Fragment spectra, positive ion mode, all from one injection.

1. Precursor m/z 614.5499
66.8928:5; 81.0705:14 "C6H9+"; 83.0862:7 "C6H11+"; 89.0605:17; 95.0860:7 "C7H11+"; 97.1020:9 "C7H13+"
109.1018:7 "C8H13+"; 133.0867:10; 250.2530:18; 252.2682:8; 262.2537:14 "C18H32N+"; 264.2691:100 "C18H34N+"
282.2791:11; 300.9387:6; 325.2689:6; 363.8782:6; 491.3931:6
Annotation: Probably Cer 40:5;O2, C40H71NO3, as [M+H]+. Confidence 0.79. Retention time: 13.7 min.

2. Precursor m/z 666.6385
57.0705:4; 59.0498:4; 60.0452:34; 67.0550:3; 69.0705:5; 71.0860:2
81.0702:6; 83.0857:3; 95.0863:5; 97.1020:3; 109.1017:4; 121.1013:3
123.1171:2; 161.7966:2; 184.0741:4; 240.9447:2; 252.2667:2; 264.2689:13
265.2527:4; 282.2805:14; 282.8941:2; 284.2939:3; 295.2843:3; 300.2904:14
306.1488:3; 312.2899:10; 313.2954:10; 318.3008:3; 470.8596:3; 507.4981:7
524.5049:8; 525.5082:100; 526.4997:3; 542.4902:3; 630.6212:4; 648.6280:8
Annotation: Composition C42H84NO4+; not identified further. Retention time: 13.8 min.

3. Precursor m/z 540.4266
55.0551:2; 57.0707:8 "C4H9+"; 60.0452:17 "C2H6NO+"; 62.0608:3; 67.0550:5 "C5H7+"; 69.0706:5 "C5H9+"
70.0659:2; 71.0862:5 "C5H11+"; 81.0706:13 "C6H9+"; 83.0862:7 "C6H11+"; 85.1018:3; 89.0604:2
95.0862:10 "C7H11+"; 97.1019:5 "C7H13+"; 102.0920:6 "C5H12NO+"; 109.1018:6 "C8H13+"; 111.1174:2; 121.1015:2
123.1173:32 "C9H15+"; 135.1173:2; 142.0269:4; 247.2422:2; 254.2843:2; 256.2639:21 "C16H34NO+"
265.2531:1; 266.2848:22 "C18H36N+"; 270.2794:3; 283.2637:17 "C18H35O2+"; 284.2957:36 "C18H38NO+"; 300.2908:3
302.3060:4 "C18H40NO2+"; 340.3218:100 "C21H42NO2+"; 366.3372:5 "C23H44NO2+"; 504.5136:4; 522.5261:47; 540.4268:9 "C31H58NO6+ precursor"
Annotation: Likely formula C31H57NO6 ([M+H]+, ion C31H58NO6+). Class: Fatty Acyls. A better scan would help confirm this. Confidence 0.84. Retention time: 13.7 min.
Ranked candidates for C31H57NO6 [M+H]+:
CCCCCCCCCCCCCCCC(=O)OCCN1C(C)(C)CC(OC(=O)CCC(=O)O)CC1(C)C (in silico), p=18%
not listed, p=82%

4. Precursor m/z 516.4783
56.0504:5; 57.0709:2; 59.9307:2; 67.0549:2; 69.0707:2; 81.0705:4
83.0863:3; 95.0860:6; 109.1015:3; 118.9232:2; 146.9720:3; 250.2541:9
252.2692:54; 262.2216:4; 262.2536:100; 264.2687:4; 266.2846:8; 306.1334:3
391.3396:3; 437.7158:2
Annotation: Candidate ion formulas, none certain: C34H62NO2+, score 0.64. Top candidate: [M+H]+ of C34H61NO2. If C34H62NO2+: fragments: 266.2846 C18H36N+, 262.2536 C18H32N+, 252.2692 C17H34N+, 250.2541 C17H32N+, 95.0860 C7H11+, 81.0705 C6H9+, 56.0504 C3H6N+. Retention time: 13.8 min.

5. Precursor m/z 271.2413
57.0706:10 "C4H9+"; 69.0705:9 "C5H9+"; 71.0863:7 "C5H11+"; 81.0704:18 "C6H9+"; 83.0862:12 "C6H11+"; 95.0859:21 "C7H11+"
97.1016:8 "C7H13+"; 105.0703:9 "C8H9+"; 107.0855:11 "C8H11+"; 109.1015:24 "C8H13+"; 111.1178:7 "C8H15+"; 119.0857:12 "C9H11+"
121.1014:14 "C9H13+"; 123.1173:8 "C9H15+"; 133.1009:9 "C10H13+"; 135.1168:8 "C10H15+"; 147.0914:7; 147.1172:15 "C11H15+"
149.1329:7 "C11H17+"; 151.0866:24; 159.1174:11 "C12H15+"; 161.1332:19 "C12H17+"; 163.1484:11 "C12H19+"; 175.1485:14 "C13H19+ (loss of C7H12)"
187.1488:9 "C14H19+ (loss of C6H12)"; 189.1635:8; 193.0976:34; 201.1643:9 "C15H21+ (loss of C5H10)"; 211.1102:9; 215.1802:15 "C16H23+ (loss of C4H8)"
229.1951:10; 243.2108:8; 253.1202:12; 253.1955:10; 254.1028:15; 271.2424:100 "C20H31+ precursor"
Annotation: Tentative composition C20H31+. Confidence 0.72. Retention time: 13.7 min.

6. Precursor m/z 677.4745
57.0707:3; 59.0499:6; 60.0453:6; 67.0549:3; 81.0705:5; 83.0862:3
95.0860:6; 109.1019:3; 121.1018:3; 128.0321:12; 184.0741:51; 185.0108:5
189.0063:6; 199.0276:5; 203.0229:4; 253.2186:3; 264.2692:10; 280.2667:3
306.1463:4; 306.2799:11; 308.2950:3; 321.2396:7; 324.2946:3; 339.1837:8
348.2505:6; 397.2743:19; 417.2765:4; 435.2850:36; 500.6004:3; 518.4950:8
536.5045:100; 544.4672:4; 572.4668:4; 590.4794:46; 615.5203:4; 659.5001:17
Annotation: By mass alone: 95.0860 C7H11+, 81.0705 C6H9+, 60.0453 C2H6NO+, 59.0499 C3H7O+. Retention time: 13.7 min.

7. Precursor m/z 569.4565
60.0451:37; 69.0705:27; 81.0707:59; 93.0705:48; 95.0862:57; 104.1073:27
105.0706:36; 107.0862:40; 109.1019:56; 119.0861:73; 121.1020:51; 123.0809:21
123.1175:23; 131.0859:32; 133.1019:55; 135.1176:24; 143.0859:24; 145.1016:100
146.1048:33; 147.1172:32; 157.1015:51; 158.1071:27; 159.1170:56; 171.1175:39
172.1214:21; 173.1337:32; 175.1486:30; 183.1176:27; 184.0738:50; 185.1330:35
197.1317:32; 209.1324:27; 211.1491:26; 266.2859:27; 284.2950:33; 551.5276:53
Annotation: By mass alone: 173.1337 C13H17+, 171.1175 C13H15+, 159.1170 C12H15+, 157.1015 C12H13+, 147.1172 C11H15+, 145.1016 C11H13+, 143.0859 C11H11+, 135.1176 C10H15+, 133.1019 C10H13+, 131.0859 C10H11+, 123.1175 C9H15+, 123.0809 C8H11O+, 121.1020 C9H13+, 119.0861 C9H11+, 109.1019 C8H13+, 107.0862 C8H11+, 105.0706 C8H9+, 104.1073 C5H14NO+, 95.0862 C7H11+, 93.0705 C7H9+, 81.0707 C6H9+, 69.0705 C5H9+, 60.0451 C2H6NO+. Retention time: 13.8 min.

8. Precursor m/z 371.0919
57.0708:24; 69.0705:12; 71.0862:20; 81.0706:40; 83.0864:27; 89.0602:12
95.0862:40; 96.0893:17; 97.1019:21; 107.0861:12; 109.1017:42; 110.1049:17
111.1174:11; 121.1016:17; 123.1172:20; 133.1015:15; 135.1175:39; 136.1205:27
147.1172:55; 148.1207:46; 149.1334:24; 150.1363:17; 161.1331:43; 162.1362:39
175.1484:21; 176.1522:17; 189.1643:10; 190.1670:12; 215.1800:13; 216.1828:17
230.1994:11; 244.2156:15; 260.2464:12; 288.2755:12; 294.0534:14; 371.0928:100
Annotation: Candidate ion formulas, none certain: C17H21Cl2N2O3+, score 0.28. By mass alone: 161.1331 C12H17+, 149.1334 C11H17+, 147.1172 C11H15+, 135.1175 C10H15+, 133.1015 C10H13+, 123.1172 C9H15+, 121.1016 C9H13+, 111.1174 C8H15+, 109.1017 C8H13+, 107.0861 C8H11+, 97.1019 C7H13+, 95.0862 C7H11+, 89.0602 C4H9O2+, 83.0864 C6H11+, 81.0706 C6H9+, 71.0862 C5H11+, 69.0705 C5H9+. Retention time: 13.7 min.

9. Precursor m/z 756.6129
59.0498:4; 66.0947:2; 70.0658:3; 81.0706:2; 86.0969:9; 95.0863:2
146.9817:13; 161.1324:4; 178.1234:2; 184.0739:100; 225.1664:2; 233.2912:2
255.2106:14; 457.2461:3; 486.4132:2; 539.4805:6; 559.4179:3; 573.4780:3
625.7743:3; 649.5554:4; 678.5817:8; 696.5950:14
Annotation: Neutral losses: C2H4O2 to 696.5950. By mass alone: 86.0969 C5H12N+. Retention time: 13.8 min.

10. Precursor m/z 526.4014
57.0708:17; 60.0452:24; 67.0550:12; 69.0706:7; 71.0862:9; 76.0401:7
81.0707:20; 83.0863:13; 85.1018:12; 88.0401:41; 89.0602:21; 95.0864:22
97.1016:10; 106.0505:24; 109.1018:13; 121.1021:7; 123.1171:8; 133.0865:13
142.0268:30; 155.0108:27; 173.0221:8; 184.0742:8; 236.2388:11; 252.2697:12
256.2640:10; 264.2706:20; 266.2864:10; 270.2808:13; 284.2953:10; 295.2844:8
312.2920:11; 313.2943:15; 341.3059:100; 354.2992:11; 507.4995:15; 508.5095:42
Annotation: By mass alone: 133.0865 C6H13O3+, 123.1171 C9H15+, 121.1021 C9H13+, 109.1018 C8H13+, 106.0505 C3H8NO3+, 97.1016 C7H13+, 95.0864 C7H11+, 89.0602 C4H9O2+, 88.0401 C3H6NO2+, 85.1018 C6H13+, 83.0863 C6H11+, 81.0707 C6H9+, 76.0401 C2H6NO2+, 71.0862 C5H11+, 69.0706 C5H9+, 67.0550 C5H7+, 60.0452 C2H6NO+. Retention time: 13.7 min.

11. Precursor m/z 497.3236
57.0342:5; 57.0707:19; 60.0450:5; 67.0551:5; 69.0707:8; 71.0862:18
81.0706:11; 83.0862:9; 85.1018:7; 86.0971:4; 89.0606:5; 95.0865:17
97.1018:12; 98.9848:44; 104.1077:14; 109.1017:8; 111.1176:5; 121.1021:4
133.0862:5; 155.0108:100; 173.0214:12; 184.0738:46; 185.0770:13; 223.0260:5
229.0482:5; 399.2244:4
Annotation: By mass alone: 133.0862 C6H13O3+, 109.1017 C8H13+, 104.1077 C5H14NO+, 97.1018 C7H13+, 95.0865 C7H11+, 85.1018 C6H13+, 83.0862 C6H11+, 81.0706 C6H9+, 71.0862 C5H11+, 69.0707 C5H9+, 57.0707 C4H9+. Retention time: 13.8 min.

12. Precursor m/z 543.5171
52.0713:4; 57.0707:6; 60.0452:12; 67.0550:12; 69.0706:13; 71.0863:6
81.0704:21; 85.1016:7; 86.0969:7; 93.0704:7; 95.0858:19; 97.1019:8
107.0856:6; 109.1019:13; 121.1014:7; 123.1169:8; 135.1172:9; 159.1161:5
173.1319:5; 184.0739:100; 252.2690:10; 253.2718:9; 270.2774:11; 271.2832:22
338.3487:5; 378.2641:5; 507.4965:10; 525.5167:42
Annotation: By mass alone: 135.1172 C10H15+, 123.1169 C9H15+, 121.1014 C9H13+, 109.1019 C8H13+, 107.0856 C8H11+, 97.1019 C7H13+, 95.0858 C7H11+, 93.0704 C7H9+, 86.0969 C5H12N+, 85.1016 C6H13+, 81.0704 C6H9+, 71.0863 C5H11+, 69.0706 C5H9+, 67.0550 C5H7+, 60.0452 C2H6NO+, 57.0707 C4H9+. Retention time: 13.7 min.

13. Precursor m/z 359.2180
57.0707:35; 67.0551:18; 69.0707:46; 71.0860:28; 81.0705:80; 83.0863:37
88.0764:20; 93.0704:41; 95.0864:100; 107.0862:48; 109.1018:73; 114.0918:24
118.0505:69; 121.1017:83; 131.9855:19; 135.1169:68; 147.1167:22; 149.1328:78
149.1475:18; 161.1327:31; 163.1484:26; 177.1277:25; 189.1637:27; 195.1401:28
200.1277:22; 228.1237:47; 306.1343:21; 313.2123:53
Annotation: Candidate ion formulas, none certain: C17H31N2O6+, score 0.69. Top candidate: [M+H]+ of C17H30N2O6. If C17H31N2O6+: main product ions: 228.1237 C11H18NO4+, 189.1637 C14H21+, 177.1277 C12H17O+, 163.1484 C12H19+, 161.1327 C12H17+, 149.1328 C11H17+, 147.1167 C11H15+, 135.1169 C10H15+, 121.1017 C9H13+, 118.0505 C4H8NO3+, 114.0918 C6H12NO+, 109.1018 C8H13+, 107.0862 C8H11+, 95.0864 C7H11+, 93.0704 C7H9+, 88.0764 C4H10NO+, 83.0863 C6H11+, 81.0705 C6H9+, 71.0860 C5H11+, 69.0707 C5H9+, 67.0551 C5H7+, 57.0707 C4H9+. Retention time: 13.7 min.

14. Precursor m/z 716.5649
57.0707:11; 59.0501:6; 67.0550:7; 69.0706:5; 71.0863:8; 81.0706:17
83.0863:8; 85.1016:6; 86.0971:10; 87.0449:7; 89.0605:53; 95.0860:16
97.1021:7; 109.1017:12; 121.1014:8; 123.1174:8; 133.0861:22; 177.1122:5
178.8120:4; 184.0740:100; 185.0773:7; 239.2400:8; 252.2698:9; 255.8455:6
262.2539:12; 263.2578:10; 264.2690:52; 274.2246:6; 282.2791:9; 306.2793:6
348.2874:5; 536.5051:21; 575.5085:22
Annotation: Neutral losses: C6H12O6 to 536.5051. By mass alone: 133.0861 C6H13O3+, 123.1174 C9H15+, 121.1014 C9H13+, 109.1017 C8H13+, 97.1021 C7H13+, 95.0860 C7H11+, 89.0605 C4H9O2+, 87.0449 C4H7O2+, 86.0971 C5H12N+, 85.1016 C6H13+, 83.0863 C6H11+, 81.0706 C6H9+, 71.0863 C5H11+, 69.0706 C5H9+, 67.0550 C5H7+, 57.0707 C4H9+. Retention time: 13.7 min.

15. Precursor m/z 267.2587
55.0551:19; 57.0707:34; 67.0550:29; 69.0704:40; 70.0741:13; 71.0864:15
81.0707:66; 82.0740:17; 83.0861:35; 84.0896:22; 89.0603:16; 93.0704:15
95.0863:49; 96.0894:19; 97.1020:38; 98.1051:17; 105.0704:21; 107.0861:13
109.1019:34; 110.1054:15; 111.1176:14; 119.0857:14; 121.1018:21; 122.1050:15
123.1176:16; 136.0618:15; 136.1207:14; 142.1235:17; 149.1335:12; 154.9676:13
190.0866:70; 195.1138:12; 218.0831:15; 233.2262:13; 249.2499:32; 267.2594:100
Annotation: Neutral losses: H2O to 249.2499. By mass alone: 67.0550 C5H7+, 57.0707 C4H9+. Retention time: 13.7 min.

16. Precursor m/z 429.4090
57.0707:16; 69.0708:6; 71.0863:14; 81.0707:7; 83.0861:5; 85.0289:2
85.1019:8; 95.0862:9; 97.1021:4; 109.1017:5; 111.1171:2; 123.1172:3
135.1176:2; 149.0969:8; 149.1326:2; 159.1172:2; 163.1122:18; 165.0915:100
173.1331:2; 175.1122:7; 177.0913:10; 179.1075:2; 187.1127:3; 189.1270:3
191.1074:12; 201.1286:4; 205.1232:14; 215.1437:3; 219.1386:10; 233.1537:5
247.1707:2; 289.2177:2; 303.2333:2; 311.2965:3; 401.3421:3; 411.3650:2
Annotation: By mass alone: 163.1122 C11H15O+, 149.0969 C10H13O+, 109.1017 C8H13+, 95.0862 C7H11+, 85.1019 C6H13+, 83.0861 C6H11+, 81.0707 C6H9+, 71.0863 C5H11+, 69.0708 C5H9+, 57.0707 C4H9+. Retention time: 13.7 min.

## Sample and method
Source given for the study: cereal vinegar sediment (food)
MS platform: Q Exactive HF-X
Material: cereal vinegar sediment
Extract: 80% methanol
Method: positive mode, HSS T3, Q Exactive HF-X
Project: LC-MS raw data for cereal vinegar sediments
